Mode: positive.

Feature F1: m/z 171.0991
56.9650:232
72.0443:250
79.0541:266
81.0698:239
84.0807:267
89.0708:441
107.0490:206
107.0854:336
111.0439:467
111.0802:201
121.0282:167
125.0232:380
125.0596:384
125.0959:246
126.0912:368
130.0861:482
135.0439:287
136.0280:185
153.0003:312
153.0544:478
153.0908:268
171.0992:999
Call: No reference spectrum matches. No formula scored well. Low-mass fragments fit 130.0861 C6H12NO2+, 126.0912 C7H12NO+, 125.0596 C7H9O2+, 111.0439 C6H7O2+. Retention time: 1.7 min.

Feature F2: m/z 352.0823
118.0649:46 [C8H8N+]
130.0649:63 [C9H8N+]
136.0617:107
148.0752:39
151.0726:36
172.0752:32
178.0416:51 [C10H9ClN+]
190.0860:81 [C11H12NO2+]
220.1188:64
245.0241:77 [C10H11Cl2N2O+]
257.0239:174 [C11H11Cl2N2O+ loss of C2H9NO3]
258.0052:33
261.0396:36
269.0244:52 [C12H11Cl2N2O+ loss of CH9NO3]
281.0229:31
287.0344:863 [C12H13Cl2N2O2+ loss of CH7NO2]
288.0381:65
299.0342:999 [C13H13Cl2N2O2+ loss of 2 H2O + NH3]
300.0373:84
310.0363:37
317.0468:131
320.0557:110 [C12H16Cl2N3O3+ loss of CH4O]
Call: Tentatively CC(=O)Nc1ccc(C(O)C(CO)NC(=O)C(Cl)Cl)cc1 (C13H16Cl2N2O4, [M+NH4]+). Confidence 0.66. Retention time: 1.8 min.
Structure candidates for C13H16Cl2N2O4 [M+NH4]+, most likely first: CC(=O)Nc1ccc(C(O)C(CO)NC(=O)C(Cl)Cl)cc1 (0.66); CC(=O)Nc1cccc(C(O)C(CO)NC(=O)C(Cl)Cl)c1 (in silico) (0.03); other (0.31)

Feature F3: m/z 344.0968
81.0334:614 [C5H5O+]
81.0698:68 [C6H9+]
87.0440:52 [C4H7O2+]
109.0283:460 [C6H5O2+]
116.0704:127
121.1007:53 [C9H13+]
123.1167:96 [C9H15+]
127.0388:283 [C6H7O3+]
137.0232:258 [C7H5O3+]
144.1018:176
155.0336:999 [C7H7O4+]
173.0441:145 [C7H9O5+]
185.0590:67 [C12H9O2+]
238.9631:82
256.9735:71
284.0918:76
285.0414:78
298.9844:84
303.0518:47
303.9897:119
322.0006:60
344.0936:80 [C14H18NO9+ (precursor)]
Call: Likely formula C14H14O9 ([M+NH4]+, ion C14H18NO9+). Confidence 0.79. Retention time: 1.8 min.

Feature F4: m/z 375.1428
67.0543:124 [C5H7+]
79.0542:218 [C6H7+]
81.0335:141 [C5H5O+]
83.0127:133 [C4H3O2+]
83.0490:110 [C5H7O+]
91.0541:228 [C7H7+]
93.0698:160 [C7H9+]
95.0490:968 [C6H7O+]
95.0854:137 [C7H11+]
105.0698:359 [C8H9+]
107.0490:149 [C7H7O+]
119.0490:999 [C8H7O+]
121.0282:179 [C7H5O2+]
123.0438:151 [C7H7O2+]
123.0803:249 [C8H11O+]
133.0646:339 [C9H9O+]
135.0438:125 [C8H7O2+]
137.0595:202 [C8H9O2+]
151.0751:112 [C9H11O2+]
161.0595:748 [C10H9O2+]
179.0700:284 [C10H11O3+]
375.1405:125 [C20H23O7+ (precursor)]
Call: Tentative composition C20H23O7+. Confidence 0.81. Retention time: 1.9 min.

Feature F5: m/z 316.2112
62.0602:61 [C2H8NO+]
81.0698:55 [C6H9+]
84.0806:40 [C5H10N+]
102.0912:999 [C5H12NO+]
115.0388:56 [C5H7O3+]
116.1068:70 [C6H14NO+]
118.0649:55 [C8H8N+]
123.1166:255 [C9H15+]
128.1069:38
130.0649:54 [C9H8N+]
159.0650:63 [C7H11O4+]
176.0916:90 [C7H14NO4+]
178.0415:51
190.0860:30
216.1227:284 [C10H18NO4+]
245.0239:50
257.0239:77
287.0344:161
299.0343:125
316.2111:746 [C16H30NO5+ (precursor)]
Call: Tentatively COC(=O)CCC(=O)OCCN1C(C)(C)CC(O)CC1(C)C or a related isomer (C16H29NO5, [M+H]+). Confidence 0.51. Retention time: 1.7 min.
Structure candidates for C16H29NO5 [M+H]+, most likely first: COC(=O)CCC(=O)OCCN1C(C)(C)CC(O)CC1(C)C (0.12); C=C(CC(=O)OC)OOCCN1C(C)(C)CC(O)CC1(C)C (0.03); other (0.85)

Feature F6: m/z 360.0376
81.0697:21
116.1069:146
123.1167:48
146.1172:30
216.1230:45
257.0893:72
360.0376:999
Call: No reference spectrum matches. Formula candidates: C12H17ClNNaO6P+ (85% of fragment height). Low-mass fragments fit 146.1172 C7H16NO2+, 123.1167 C9H15+, 116.1069 C6H14NO+, 81.0697 C6H9+. Retention time: 1.8 min.

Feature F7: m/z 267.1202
136.0617:51
205.0807:42
225.1095:999 [C10H18NaO4+ loss of C2H2O]
226.1128:202
267.1204:141 [C12H20NaO5+ (precursor)]
Call: Tentative composition C12H20NaO5+. Confidence 0.56. Retention time: 1.8 min.

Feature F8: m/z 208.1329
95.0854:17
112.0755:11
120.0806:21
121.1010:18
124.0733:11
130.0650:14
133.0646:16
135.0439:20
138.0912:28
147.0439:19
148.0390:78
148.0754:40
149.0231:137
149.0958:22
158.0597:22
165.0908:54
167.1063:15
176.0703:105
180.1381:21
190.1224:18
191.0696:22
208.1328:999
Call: Ion formula C12H18NO2+; adduct and structure open. A better scan would help confirm this. Retention time: 1.8 min.

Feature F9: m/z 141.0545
67.0543:124 [C5H7+ loss of C2H2O3]
69.0699:24 [C5H9+ loss of C2O3]
71.0491:78 [C4H7O+ loss of C3H2O2]
79.0542:32 [C6H7+ loss of CH2O3]
81.0334:198 [C5H5O+ loss of C2H4O2]
81.0698:96
83.0491:22 [C5H7O+ loss of C2H2O2]
85.0284:28 [C4H5O2+ loss of C3H4O]
85.0647:32 [C5H9O+ loss of C2O2]
95.0490:290 [C6H7O+ loss of CH2O2]
95.0854:237
97.0648:63 [C6H9O+ loss of CO2]
99.0439:37 [C5H7O2+ loss of C2H2O]
113.0596:98 [C6H9O2+ loss of CO]
113.9635:31
114.0912:23
120.0443:39
122.0317:60
122.0500:74
123.0439:113 [C7H7O2+ loss of H2O]
123.0803:56
141.0545:999 [C7H9O3+ (precursor)]
Call: Likely formula C7H8O3 ([M+H]+, ion C7H9O3+). Confidence 0.73. Retention time: 1.8 min.

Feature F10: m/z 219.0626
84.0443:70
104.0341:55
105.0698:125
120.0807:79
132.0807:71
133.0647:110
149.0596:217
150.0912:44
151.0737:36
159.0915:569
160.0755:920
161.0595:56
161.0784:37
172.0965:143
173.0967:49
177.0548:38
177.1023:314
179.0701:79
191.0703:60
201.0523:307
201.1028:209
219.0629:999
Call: Tentative composition C10H12NaO4+. Some main peaks are unassigned, so the spectrum may be mixed. Retention time: 1.9 min.

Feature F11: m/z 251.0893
81.0698:60 [C6H9+]
109.0282:32 [C6H5O2+]
116.1069:74
121.0283:35 [C7H5O2+]
123.1166:51 [C9H15+]
136.0281:49
137.0234:46 [C7H5O3+]
139.0389:29 [C7H7O3+]
149.0596:32 [C9H9O2+]
150.0547:134
161.0593:44 [C10H9O2+ loss of CH7NaO3]
177.0905:34 [C11H13O2+ loss of H3NaO3]
179.0702:92 [C10H11O3+ loss of CH5NaO2]
191.0697:77 [C11H11O3+ loss of H5NaO2]
192.0643:56
197.0809:45 [C10H13O4+ loss of CH3NaO]
200.1461:74
202.1069:35
205.0853:59
233.0793:50
234.0216:45
251.0886:999 [C11H16NaO5+ (precursor)]
Call: Tentative composition C11H16NaO5+. Another ion of the same compound would help confirm this. Confidence 0.68. Retention time: 1.7 min.

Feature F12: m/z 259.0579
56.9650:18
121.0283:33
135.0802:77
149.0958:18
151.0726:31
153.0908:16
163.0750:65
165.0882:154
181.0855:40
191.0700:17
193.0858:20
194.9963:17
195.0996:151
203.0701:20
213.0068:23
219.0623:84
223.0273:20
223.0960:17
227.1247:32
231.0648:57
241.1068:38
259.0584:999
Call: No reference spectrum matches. No formula scored well. Low-mass fragments fit 135.0802 C9H11O+. Retention time: 1.9 min.

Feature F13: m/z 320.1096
81.0698:239 [C6H9+]
120.0573:999 [C8H8O+•]
121.1010:115 [C9H13+]
123.1167:314 [C9H15+]
133.0646:86 [C9H9O+]
139.0513:82
149.0596:368 [C9H9O2+]
161.0575:95 [C8H10NaO2+]
167.1064:103 [C10H15O2+]
179.0701:123 [C10H11O3+]
185.1171:119 [C10H17O3+]
199.0365:665 [C10H8NaO3+]
213.0520:326 [C11H10NaO3+]
228.0755:445 [C12H13NaO3+•]
241.0744:181
254.0784:508
259.0848:174
271.0811:627
272.0886:350 [C13H15NNaO4+ loss of CH4O2]
279.0839:281 [C12H16NaO6+ loss of C2H3N]
302.0987:106 [C14H17NNaO5+ loss of H2O]
320.1104:206 [C14H19NNaO6+ (precursor)]
Call: Likely formula C14H19NO6 ([M+Na]+, ion C14H19NNaO6+). A better scan would help confirm this. Confidence 0.73. Retention time: 1.9 min.

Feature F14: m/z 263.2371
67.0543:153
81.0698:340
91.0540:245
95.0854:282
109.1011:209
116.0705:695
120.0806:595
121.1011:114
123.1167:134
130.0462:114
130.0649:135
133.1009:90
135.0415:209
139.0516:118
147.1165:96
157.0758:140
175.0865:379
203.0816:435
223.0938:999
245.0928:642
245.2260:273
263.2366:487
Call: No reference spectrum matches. No formula scored well. Precursor loses H2O to 245.2260. Low-mass fragments fit 147.1165 C11H15+, 133.1009 C10H13+, 123.1167 C9H15+, 121.1011 C9H13+, 109.1011 C8H13+, 95.0854 C7H11+, 91.0540 C7H7+, 81.0698 C6H9+, 67.0543 C5H7+. Commonly read as 91.0540 (benzyl or tropylium), though other structures fit. Retention time: 1.8 min.

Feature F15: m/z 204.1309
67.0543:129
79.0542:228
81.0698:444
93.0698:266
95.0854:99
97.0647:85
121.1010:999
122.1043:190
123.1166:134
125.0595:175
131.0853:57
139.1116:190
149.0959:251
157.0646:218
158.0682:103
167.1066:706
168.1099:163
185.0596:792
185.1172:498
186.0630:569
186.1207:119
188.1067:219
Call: Likely formula C10H18O4 ([M+H]+, ion C10H19O4+). The selected precursor is its M+1 isotope peak. Confidence 0.85. Retention time: 1.7 min.

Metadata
Acquired on: Q Exactive
Preparation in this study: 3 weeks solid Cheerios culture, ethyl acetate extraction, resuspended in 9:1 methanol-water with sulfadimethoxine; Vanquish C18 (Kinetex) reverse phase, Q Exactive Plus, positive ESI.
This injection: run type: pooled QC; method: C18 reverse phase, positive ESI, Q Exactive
Dataset: Chemical and Genetic Fungal Diversity
